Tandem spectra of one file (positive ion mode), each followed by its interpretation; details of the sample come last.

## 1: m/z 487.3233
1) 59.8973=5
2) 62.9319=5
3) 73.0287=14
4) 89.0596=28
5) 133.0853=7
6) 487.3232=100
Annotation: Best ion formula, uncertain: C29H44NO5+. The selected precursor is its M+1 isotope peak. RT = 366 s

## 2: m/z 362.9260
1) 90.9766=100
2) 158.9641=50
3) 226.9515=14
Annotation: Likely salt cluster ion: C5H5O10Na6+. RT = 366 s

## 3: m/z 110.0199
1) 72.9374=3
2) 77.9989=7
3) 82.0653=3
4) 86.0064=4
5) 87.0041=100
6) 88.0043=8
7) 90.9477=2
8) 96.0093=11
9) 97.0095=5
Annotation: Likely magnesium adduct ion: MgC2H4N3O+. A better scan would help confirm this. RT = 367 s

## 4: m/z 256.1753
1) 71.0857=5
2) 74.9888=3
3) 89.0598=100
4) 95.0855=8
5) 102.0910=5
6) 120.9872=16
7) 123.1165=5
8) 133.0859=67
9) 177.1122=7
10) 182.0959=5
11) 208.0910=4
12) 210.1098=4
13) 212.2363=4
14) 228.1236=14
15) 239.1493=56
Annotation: Likely pentaethylene glycol, OCCOCCOCCOCCOCCO or a close isomer (C10H22O6, [M+NH4]+). RT = 367 s.
Peak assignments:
239.1493: C10H23O6+ (loss of NH3)
177.1122: C8H17O4+ (loss of C2H9NO2)
133.0859: C6H13O3+
123.1165: C9H15+
95.0855: C7H11+
89.0598: C4H9O2+
71.0857: C5H11+
Ranked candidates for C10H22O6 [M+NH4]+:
pentaethylene glycol, OCCOCCOCCOCCOCCO, p=44%
not listed, p=56%

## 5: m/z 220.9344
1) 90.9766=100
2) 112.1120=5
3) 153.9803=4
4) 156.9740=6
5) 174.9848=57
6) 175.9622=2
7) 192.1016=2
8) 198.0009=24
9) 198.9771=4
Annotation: Reads as inorganic or metal-containing ion. RT = 370 s

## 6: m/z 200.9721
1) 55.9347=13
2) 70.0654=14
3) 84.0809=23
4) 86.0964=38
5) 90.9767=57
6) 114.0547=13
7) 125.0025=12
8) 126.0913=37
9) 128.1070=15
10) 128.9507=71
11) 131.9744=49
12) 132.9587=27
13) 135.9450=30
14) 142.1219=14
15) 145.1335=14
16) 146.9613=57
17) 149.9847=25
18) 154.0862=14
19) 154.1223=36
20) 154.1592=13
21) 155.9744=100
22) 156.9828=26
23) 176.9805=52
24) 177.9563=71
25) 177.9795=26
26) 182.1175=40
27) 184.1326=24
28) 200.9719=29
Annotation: Reads as inorganic or metal-containing ion. A better scan would help confirm this. RT = 371 s

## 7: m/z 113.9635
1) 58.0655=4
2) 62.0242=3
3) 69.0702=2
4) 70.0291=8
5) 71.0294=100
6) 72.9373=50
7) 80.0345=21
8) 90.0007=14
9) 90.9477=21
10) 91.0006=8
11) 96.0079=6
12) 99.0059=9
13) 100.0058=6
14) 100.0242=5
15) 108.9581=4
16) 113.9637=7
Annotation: Formula: undetermined. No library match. RT = 373 s

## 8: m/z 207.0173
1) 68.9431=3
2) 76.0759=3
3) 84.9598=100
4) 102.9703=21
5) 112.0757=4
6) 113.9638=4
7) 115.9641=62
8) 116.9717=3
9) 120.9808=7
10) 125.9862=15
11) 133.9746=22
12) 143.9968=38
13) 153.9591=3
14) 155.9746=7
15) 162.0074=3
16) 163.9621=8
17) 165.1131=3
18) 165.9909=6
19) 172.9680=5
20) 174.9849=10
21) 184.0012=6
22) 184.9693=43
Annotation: Reads as inorganic or metal-containing ion. RT = 374 s

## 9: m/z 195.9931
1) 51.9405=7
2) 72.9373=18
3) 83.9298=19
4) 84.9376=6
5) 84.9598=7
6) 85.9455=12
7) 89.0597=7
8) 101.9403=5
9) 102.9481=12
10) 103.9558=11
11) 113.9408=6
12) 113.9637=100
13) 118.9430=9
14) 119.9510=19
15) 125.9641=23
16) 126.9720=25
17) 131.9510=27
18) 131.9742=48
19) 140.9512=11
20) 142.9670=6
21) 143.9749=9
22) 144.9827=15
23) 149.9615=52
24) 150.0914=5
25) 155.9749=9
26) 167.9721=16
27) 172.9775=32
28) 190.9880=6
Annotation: Reads as inorganic or metal-containing ion. RT = 375 s

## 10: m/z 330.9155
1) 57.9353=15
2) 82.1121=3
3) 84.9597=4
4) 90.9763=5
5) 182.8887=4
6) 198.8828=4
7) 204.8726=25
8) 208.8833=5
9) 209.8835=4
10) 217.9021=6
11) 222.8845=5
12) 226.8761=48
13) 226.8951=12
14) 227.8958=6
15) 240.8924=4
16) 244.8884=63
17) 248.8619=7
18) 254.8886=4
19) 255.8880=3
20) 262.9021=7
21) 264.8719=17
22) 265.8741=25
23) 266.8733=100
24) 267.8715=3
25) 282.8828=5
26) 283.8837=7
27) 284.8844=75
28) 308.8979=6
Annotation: Reads as inorganic or metal-containing ion. RT = 376 s

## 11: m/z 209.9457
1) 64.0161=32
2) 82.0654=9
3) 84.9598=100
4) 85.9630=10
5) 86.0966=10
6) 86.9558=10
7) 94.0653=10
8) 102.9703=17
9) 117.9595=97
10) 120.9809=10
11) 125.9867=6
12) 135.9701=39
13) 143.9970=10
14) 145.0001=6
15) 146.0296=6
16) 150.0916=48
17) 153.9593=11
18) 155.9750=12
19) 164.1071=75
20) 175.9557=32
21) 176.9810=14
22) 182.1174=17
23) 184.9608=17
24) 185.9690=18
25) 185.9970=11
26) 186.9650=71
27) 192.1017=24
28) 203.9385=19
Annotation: Reads as inorganic or metal-containing ion. A better scan would help confirm this. RT = 377 s

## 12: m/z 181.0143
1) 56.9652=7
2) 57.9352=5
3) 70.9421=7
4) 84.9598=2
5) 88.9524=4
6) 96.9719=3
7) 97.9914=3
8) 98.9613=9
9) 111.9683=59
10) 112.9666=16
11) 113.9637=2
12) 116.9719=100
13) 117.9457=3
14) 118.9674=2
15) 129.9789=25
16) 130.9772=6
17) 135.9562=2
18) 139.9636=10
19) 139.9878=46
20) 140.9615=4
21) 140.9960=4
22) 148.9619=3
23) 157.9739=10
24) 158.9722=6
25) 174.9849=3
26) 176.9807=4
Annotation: Reads as inorganic or metal-containing ion. RT = 379 s

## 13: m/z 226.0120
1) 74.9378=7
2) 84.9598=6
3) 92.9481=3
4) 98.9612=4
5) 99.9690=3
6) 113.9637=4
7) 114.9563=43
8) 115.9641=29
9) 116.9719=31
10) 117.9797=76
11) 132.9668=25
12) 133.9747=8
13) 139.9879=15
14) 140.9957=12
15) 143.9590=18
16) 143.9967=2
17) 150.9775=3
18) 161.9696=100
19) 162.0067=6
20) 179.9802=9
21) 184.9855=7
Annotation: Reads as inorganic or metal-containing ion. RT = 380 s

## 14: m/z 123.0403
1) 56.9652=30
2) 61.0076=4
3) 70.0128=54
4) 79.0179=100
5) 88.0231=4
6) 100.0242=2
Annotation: Likely magnesium adduct ion: MgC4H7N2O+. RT = 380 s

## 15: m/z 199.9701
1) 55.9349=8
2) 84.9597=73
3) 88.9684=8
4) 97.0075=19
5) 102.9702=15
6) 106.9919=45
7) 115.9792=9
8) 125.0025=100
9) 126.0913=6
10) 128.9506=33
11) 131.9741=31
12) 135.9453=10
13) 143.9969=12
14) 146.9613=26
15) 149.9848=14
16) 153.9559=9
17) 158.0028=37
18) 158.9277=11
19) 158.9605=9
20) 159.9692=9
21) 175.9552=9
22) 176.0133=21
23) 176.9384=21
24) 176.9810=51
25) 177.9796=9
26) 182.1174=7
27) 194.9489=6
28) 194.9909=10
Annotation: Reads as inorganic or metal-containing ion. RT = 386 s

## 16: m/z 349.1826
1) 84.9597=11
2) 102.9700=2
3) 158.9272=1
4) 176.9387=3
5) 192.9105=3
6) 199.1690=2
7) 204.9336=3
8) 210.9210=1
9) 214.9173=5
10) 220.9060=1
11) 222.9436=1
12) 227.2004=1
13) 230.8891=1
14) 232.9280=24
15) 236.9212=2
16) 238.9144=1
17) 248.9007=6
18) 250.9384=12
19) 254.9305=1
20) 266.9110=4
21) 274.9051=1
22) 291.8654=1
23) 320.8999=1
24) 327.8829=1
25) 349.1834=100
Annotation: Best ion formula, uncertain: C14H30NaO8+. Another ion of the same compound would help confirm this. RT = 386 s

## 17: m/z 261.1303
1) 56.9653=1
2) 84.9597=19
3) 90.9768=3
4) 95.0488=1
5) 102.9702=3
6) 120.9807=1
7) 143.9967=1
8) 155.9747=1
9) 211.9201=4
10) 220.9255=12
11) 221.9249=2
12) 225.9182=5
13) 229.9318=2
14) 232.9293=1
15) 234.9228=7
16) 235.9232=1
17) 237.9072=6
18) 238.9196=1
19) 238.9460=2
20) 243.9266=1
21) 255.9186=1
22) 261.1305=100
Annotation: Composition C10H22NaO6+; not identified further. Another ion of the same compound would help confirm this. RT = 387 s

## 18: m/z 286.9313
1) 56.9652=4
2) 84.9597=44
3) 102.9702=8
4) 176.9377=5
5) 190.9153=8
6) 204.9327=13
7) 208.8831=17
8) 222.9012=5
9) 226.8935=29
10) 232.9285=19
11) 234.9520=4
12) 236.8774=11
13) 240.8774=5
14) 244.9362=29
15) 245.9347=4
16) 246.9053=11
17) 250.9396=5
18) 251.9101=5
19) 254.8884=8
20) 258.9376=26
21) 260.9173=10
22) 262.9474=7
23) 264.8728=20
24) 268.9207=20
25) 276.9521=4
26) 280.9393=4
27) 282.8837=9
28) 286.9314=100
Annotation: Reads as inorganic or metal-containing ion. RT = 387 s

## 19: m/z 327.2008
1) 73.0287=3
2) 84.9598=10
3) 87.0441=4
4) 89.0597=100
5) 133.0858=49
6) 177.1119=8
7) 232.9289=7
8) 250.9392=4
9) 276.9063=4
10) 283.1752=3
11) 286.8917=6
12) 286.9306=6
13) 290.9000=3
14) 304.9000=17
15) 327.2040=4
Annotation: [M+H]+ of C14H30O8, probably heptaethylene glycol, OCCOCCOCCOCCOCCOCCOCCO. RT = 390 s.
Peak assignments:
327.2040: C14H31O8+ precursor
177.1119: C8H17O4+ (*CCOCCOCCOCCO)
133.0858: C6H13O3+ (*CCOCCOCCO)
89.0597: C4H9O2+ (*CCOCCO)
Ranked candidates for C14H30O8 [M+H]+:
heptaethylene glycol, OCCOCCOCCOCCOCCOCCOCCO, p=81%
not listed, p=19%

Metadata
MS platform: Q Exactive
Study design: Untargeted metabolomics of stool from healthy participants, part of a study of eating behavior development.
Run type: blank
Method: C18 RP-UHPLC, Q Exactive, positive mode
Data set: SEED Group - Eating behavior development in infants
